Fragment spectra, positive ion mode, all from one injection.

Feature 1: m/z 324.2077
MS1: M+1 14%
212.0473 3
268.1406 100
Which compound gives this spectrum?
Ion formula probably C20H26N3O+. This scan alone may not settle the call. Much of the strong signal is not assigned to this ion. RT = 76.6 min CE 35.

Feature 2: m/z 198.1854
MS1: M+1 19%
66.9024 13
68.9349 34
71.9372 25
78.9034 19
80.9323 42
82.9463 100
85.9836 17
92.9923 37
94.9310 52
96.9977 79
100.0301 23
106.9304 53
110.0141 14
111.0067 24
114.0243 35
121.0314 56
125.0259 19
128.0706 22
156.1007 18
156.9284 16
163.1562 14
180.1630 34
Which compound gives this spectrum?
Ion formula probably C12H24NO+. Much of the strong signal is not assigned to this ion. RT = 68.7 min CE 35.

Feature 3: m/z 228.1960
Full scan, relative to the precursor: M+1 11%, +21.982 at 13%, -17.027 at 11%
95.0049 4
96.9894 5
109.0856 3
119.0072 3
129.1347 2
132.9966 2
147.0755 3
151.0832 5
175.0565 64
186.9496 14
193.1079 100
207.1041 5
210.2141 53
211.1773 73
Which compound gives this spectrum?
Ion formula probably C13H26NO2+. Much of the strong signal is not assigned to this ion. RT = 70.5 min CE 35.

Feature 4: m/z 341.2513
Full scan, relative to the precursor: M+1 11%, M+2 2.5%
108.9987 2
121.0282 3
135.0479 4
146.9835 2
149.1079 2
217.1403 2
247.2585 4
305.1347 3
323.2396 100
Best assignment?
Formula candidates: C20H37O2S+ (score 0.31, explains 40%). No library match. RT = 77.8 min CE 35.

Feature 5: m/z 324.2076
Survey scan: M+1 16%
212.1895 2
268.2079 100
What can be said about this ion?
Ion formula probably C20H26N3O+. This scan alone may not settle the call. RT = 89.8 min CE 35.

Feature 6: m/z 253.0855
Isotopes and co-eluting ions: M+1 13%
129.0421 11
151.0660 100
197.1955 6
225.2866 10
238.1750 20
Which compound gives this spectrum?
Formula candidates: C8H17N2O5S+ (score 0.10, explains 57%). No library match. RT = 73.4 min CE 35.

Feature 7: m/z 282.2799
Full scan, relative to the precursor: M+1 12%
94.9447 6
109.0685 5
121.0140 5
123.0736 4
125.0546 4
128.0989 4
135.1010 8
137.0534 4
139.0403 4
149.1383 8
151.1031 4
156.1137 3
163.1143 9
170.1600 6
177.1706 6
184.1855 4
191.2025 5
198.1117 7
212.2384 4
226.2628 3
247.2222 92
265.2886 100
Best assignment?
Ion formula probably C18H36NO+. This scan alone may not settle the call. Much of the strong signal is not assigned to this ion. RT = 89.7 min CE 35.

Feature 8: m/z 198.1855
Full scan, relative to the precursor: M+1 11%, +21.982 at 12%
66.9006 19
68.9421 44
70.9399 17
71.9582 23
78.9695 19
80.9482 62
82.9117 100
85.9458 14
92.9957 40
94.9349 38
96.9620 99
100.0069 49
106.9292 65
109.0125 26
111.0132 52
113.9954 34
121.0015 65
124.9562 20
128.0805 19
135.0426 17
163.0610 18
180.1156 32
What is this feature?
Ion formula probably C12H24NO+. Much of the strong signal is not assigned to this ion. RT = 68.1 min CE 35.

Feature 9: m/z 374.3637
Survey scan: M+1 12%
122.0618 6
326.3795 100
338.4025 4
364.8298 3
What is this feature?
Ion formula probably C22H48NO3+. This scan alone may not settle the call. RT = 79.8 min CE 35.

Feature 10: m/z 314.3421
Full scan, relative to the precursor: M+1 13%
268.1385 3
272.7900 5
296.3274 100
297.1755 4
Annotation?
Ion formula probably C20H44NO+. This scan alone may not settle the call. RT = 79.6 min CE 35.

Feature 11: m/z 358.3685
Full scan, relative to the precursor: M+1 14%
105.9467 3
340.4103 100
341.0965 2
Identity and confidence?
The ion is C22H48NO2+. This scan alone may not settle the call. Much of the strong signal is not assigned to this ion. RT = 79.3 min CE 35.

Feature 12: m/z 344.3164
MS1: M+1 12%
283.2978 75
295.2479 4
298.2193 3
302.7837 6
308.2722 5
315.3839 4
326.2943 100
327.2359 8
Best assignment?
Ion formula probably C20H42NO3+. Much of the strong signal is not assigned to this ion. RT = 75.2 min CE 35.

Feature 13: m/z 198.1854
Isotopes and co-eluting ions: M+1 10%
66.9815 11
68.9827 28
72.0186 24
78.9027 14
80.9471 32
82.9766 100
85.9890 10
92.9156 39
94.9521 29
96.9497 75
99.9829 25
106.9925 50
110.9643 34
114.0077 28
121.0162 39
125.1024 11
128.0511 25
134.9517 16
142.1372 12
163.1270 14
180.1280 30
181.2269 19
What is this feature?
Ion formula probably C12H24NO+. Much of the strong signal is not assigned to this ion. RT = 67.2 min CE 35.

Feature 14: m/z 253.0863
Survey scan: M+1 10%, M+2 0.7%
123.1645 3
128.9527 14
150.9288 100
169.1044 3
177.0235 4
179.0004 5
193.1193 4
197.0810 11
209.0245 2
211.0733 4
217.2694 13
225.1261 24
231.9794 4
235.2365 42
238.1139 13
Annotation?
Ion formula probably C16H13O3+. This scan alone may not settle the call. Much of the strong signal is not assigned to this ion. RT = 77.9 min CE 35.

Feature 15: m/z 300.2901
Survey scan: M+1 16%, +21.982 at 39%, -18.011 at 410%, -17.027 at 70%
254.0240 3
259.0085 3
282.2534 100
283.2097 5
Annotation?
Ion formula probably C18H38NO2+. RT = 89.8 min CE 35.

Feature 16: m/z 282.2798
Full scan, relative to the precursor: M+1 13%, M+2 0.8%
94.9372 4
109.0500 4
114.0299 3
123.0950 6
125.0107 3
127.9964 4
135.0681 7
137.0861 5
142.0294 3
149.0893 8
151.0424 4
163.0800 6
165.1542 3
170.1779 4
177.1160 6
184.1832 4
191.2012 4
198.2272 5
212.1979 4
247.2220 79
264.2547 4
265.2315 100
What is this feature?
Ion formula probably C18H36NO+. This scan alone may not settle the call. Much of the strong signal is not assigned to this ion. RT = 89.3 min CE 35.

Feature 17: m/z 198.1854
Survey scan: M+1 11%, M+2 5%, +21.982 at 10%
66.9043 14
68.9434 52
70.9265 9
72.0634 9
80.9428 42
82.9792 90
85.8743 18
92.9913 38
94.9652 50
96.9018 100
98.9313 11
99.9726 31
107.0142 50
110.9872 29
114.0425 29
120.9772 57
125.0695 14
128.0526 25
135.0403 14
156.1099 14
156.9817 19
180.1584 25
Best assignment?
Ion formula probably C12H24NO+. Much of the strong signal is not assigned to this ion. RT = 67.7 min CE 35.

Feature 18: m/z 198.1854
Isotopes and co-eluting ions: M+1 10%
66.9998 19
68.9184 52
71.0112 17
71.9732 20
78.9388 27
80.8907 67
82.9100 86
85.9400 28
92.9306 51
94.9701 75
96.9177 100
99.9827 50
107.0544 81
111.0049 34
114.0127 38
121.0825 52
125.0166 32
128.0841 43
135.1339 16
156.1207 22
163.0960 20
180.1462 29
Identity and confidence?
Ion formula probably C12H24NO+. Much of the strong signal is not assigned to this ion. RT = 69.2 min CE 35.

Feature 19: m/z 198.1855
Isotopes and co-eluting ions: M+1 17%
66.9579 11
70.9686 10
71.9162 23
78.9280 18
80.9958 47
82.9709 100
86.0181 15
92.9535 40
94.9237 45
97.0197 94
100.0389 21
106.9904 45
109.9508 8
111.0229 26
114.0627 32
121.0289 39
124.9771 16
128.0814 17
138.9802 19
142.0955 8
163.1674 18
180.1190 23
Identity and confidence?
Ion formula probably C12H24NO+. This scan alone may not settle the call. Much of the strong signal is not assigned to this ion. RT = 71.5 min CE 35.

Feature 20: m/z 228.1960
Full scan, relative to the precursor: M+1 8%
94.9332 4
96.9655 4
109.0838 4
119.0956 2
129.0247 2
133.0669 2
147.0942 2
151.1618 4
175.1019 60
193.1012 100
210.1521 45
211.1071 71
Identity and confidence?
Ion formula probably C13H26NO2+. This scan alone may not settle the call. Much of the strong signal is not assigned to this ion. RT = 70.0 min CE 35.

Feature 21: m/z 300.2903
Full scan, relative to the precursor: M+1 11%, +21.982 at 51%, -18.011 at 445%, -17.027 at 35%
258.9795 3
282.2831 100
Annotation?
Ion formula probably C18H38NO2+. RT = 90.8 min CE 35.

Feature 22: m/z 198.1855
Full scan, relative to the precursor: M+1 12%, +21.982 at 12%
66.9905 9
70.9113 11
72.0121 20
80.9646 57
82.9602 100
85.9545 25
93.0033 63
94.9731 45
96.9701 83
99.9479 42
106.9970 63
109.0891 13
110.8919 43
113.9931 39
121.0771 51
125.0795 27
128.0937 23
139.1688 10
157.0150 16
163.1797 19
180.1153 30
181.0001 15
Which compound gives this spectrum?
Ion formula probably C12H24NO+. This scan alone may not settle the call. Much of the strong signal is not assigned to this ion. RT = 70.8 min CE 35.

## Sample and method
Mass spectrometer: LTQ-FT (Thermo Fisher Scientific)
Sample: blank injection
Project: LC-MS analysis of parsley
Accession: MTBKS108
